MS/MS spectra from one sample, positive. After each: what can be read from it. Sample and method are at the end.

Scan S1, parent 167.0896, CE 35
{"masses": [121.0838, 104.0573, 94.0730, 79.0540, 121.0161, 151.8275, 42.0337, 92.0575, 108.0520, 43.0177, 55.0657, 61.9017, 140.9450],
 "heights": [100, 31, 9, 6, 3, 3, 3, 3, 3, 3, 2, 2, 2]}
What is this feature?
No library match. No confident formula. Precursor loses CH2O2 to 121.0838. Low-mass fragments fit 79.0540 C6H7+. Retention 10.1 min.

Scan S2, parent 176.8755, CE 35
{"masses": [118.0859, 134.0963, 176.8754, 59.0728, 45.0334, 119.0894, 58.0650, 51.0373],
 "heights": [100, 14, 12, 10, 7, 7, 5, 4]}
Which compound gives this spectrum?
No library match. No confident formula. Retention 10.1 min.

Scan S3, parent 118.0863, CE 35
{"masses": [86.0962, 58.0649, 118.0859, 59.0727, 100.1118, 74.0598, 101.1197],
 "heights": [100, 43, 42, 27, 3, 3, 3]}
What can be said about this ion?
Composition C5H12NO2+; not identified further. Retention 10.1 min.

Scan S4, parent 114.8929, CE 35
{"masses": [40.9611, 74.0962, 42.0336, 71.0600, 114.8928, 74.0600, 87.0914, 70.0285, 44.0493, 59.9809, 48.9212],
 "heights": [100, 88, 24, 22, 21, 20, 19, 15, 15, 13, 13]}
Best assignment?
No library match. No confident formula. Retention 10.1 min.

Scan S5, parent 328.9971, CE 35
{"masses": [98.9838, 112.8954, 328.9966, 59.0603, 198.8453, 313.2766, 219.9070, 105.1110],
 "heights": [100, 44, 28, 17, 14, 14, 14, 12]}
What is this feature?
Reads as inorganic or metal-containing ion. This scan alone may not settle the call. Retention 10.1 min.

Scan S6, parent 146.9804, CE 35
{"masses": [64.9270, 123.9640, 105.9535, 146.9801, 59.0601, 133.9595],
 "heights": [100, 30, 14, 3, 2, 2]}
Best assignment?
Reads as inorganic or metal-containing ion. Retention 10.1 min.

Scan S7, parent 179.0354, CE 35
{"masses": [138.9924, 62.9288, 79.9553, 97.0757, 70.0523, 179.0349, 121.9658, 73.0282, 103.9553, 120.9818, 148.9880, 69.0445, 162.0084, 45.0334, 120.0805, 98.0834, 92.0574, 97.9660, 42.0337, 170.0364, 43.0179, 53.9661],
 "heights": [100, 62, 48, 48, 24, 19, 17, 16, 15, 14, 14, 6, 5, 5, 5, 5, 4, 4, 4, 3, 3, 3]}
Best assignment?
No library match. No confident formula. Low-mass fragments fit 73.0282 C3H5O2+, 45.0334 C2H5O+. Retention 10.1 min.

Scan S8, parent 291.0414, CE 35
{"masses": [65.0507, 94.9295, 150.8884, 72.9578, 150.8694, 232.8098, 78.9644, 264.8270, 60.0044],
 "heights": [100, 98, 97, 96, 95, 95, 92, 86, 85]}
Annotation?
Composition C8H16KN2O5S+; not identified further. This ion alone may not settle the call. Much of the strong signal is not assigned to this ion. Retention 10.1 min.

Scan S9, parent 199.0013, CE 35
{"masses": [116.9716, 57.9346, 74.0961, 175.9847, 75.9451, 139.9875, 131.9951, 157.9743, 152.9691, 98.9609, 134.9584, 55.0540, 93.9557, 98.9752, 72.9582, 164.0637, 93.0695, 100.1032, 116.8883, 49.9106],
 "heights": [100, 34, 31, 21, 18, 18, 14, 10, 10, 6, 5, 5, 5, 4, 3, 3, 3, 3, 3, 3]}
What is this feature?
Reads as inorganic or metal-containing ion. Retention 10.1 min.

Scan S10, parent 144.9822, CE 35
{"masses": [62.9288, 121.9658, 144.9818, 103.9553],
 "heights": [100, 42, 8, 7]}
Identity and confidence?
Reads as inorganic or metal-containing ion. Retention 10.2 min.

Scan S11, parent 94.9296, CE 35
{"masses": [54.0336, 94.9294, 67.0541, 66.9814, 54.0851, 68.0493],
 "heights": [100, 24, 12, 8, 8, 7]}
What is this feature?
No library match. No confident formula. Retention 10.1 min.

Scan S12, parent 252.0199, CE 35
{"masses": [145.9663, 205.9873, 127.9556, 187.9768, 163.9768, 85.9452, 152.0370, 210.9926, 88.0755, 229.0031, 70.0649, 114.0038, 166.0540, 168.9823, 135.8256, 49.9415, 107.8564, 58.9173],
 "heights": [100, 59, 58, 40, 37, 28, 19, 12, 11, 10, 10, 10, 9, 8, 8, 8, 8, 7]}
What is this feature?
Reads as inorganic or metal-containing ion. Retention 10.1 min.

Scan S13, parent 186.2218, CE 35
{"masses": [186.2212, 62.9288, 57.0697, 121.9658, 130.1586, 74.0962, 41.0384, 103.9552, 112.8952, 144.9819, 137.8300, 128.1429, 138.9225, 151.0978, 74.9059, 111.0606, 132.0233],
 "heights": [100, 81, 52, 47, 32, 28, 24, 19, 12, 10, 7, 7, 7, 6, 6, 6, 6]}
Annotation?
Composition C12H28N+; not identified further. This scan alone may not settle the call. Retention 10.1 min.

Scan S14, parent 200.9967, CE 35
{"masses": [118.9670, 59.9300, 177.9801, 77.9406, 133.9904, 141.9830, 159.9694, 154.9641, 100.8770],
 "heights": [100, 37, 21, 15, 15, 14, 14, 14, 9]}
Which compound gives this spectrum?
Reads as inorganic or metal-containing ion. Retention 10.1 min.

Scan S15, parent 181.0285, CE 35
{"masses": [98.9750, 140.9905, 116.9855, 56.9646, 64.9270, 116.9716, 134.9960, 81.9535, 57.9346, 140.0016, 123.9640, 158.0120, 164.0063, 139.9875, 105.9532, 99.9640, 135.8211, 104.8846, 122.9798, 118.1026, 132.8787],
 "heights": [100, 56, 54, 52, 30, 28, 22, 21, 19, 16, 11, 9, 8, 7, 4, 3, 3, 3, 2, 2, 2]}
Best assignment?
Reads as inorganic or metal-containing ion. Retention 10.1 min.

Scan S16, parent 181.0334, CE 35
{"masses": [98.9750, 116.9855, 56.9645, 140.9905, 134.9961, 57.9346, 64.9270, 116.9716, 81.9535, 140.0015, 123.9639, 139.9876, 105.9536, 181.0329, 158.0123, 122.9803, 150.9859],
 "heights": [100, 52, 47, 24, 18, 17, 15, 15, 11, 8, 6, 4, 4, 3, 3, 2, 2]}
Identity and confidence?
Reads as inorganic or metal-containing ion. The spectrum may be mixed. Retention 10.1 min.

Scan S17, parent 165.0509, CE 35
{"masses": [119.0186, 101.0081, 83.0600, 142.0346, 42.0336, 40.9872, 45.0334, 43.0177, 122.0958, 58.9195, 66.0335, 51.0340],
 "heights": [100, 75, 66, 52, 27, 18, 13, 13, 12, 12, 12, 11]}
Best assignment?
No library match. No confident formula. Low-mass fragments fit 45.0334 C2H5O+, 43.0177 C2H3O+. Retention 10.1 min.

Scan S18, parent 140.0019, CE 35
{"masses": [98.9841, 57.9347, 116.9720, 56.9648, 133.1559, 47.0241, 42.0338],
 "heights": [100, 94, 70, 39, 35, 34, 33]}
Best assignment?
Reads as inorganic or metal-containing ion. Retention 10.2 min.

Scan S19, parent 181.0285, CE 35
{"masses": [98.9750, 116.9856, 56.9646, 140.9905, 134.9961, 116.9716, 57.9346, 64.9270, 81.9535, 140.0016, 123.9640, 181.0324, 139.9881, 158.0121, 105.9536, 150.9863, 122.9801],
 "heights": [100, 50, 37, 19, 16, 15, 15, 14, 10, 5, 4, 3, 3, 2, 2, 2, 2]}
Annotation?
Reads as inorganic or metal-containing ion. Retention 10.2 min.

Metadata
Source: Homo sapiens
MS platform: Thermo Orbitrap Fusion Lumos Tribrid
Study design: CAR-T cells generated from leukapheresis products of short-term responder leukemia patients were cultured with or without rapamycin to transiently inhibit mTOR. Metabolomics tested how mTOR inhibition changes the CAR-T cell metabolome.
Treatment: untreated control
Health: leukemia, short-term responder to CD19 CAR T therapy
Method: HILIC positive mode
Material: CAR-T cells
Sample metadata: outcome: Short term responders
Title: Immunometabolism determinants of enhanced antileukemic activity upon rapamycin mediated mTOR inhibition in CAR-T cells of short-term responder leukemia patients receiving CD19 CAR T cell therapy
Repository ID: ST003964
